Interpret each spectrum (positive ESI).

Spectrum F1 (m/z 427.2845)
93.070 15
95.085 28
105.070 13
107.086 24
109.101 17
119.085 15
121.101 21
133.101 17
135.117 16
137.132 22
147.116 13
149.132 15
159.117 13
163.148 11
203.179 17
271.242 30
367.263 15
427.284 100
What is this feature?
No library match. Formula candidates: C27H39O4+ (100% of fragment height). Assuming C27H39O4+: fragments: 367.263 C25H35O2+, 271.242 C20H31+, 203.179 C15H23+, 163.148 C12H19+, 159.117 C12H15+, 149.132 C11H17+, 147.116 C11H15+, 135.117 C10H15+, 133.101 C10H13+, 119.085 C9H11+, 109.101 C8H13+, 107.086 C8H11+, 105.070 C8H9+, 95.085 C7H11+, 93.070 C7H9+. Mass differences fit C2H4O2 to 367.263. RT = 14.8 min

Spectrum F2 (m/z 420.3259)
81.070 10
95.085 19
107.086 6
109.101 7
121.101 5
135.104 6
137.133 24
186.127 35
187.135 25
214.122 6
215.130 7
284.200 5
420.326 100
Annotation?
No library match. Formula candidates: C29H42NO+ (100% of fragment height). Top candidate: [M+H]+ of C29H41NO. Assuming C29H42NO+: fragment formulas: 284.200 C19H26NO+, 214.122 C14H16NO+, 186.127 C13H16N+, 109.101 C8H13+, 107.086 C8H11+, 95.085 C7H11+, 81.070 C6H9+. RT = 14.8 min

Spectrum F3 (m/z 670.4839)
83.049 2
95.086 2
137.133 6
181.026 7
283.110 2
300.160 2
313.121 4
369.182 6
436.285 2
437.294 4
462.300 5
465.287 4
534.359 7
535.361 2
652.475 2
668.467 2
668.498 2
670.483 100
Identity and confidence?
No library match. Formula candidates: C37H69NO7P+ (92% of fragment height). Top candidate: [M+H]+ of C37H68NO7P. Assuming C37H69NO7P+: main product ions: 534.359 C27H53NO7P+, 462.300 C23H45NO6P+, 436.285 C21H43NO6P+, 369.182 C19H30O5P+, 300.160 C18H22NO3+, 181.026 C5H10O5P+, 95.086 C7H11+, 83.049 C5H7O+. Mass differences fit H2O to 652.475. RT = 14.9 min

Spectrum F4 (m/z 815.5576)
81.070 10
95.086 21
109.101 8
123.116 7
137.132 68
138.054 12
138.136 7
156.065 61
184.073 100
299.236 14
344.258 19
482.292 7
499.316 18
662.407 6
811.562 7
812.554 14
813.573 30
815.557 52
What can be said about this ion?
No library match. Formula: undetermined. By mass alone: 109.101 C8H13+, 95.086 C7H11+, 81.070 C6H9+. RT = 15.0 min

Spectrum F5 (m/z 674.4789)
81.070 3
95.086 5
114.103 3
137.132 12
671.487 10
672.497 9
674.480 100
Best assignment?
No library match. Formula: undetermined. By mass alone: 95.086 C7H11+, 81.070 C6H9+. RT = 15.1 min

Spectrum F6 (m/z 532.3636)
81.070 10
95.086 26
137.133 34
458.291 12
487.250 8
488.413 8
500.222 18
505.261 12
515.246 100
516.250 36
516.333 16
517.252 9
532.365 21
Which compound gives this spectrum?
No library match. Formula: undetermined. By mass alone: 95.086 C7H11+, 81.070 C6H9+. RT = 15.1 min

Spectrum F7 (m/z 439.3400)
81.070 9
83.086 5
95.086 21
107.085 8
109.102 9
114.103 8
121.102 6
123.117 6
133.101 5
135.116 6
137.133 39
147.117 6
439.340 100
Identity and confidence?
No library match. Formula candidates: C26H47O5+ (100% of fragment height). Top candidate: [M+H]+ of C26H46O5. Assuming C26H47O5+: peaks explained: 147.117 C11H15+, 135.116 C10H15+, 133.101 C10H13+, 109.102 C8H13+, 107.085 C8H11+, 95.086 C7H11+, 83.086 C6H11+, 81.070 C6H9+. RT = 15.3 min

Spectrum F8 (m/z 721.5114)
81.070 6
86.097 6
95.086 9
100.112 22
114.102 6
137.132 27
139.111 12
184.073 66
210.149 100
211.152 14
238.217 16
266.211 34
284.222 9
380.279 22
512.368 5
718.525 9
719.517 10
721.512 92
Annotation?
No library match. Formula: undetermined. By mass alone: 100.112 C6H14N+, 95.086 C7H11+, 86.097 C5H12N+, 81.070 C6H9+. RT = 15.4 min

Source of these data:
Species: Dictyonella (sponge)
Sample: extract: dichloromethane-methanol (1:1); setting: Solomon Islands; method: C18 reversed phase, positive ESI, Bruker ImpactII Qq-TOF; material: frozen sponge tissue
Project: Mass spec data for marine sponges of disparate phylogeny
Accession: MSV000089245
